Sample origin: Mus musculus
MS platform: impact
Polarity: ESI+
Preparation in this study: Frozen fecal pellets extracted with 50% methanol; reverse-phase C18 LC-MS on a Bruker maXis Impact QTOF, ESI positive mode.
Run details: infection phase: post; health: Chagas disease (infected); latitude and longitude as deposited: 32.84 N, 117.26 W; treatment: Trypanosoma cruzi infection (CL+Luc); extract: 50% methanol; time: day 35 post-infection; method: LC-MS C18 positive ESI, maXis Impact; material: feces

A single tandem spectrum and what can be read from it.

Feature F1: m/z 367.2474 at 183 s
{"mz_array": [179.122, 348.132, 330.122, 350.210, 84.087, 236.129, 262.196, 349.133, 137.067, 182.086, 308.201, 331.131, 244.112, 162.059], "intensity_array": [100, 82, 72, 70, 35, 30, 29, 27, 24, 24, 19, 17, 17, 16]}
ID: No confident match or formula.
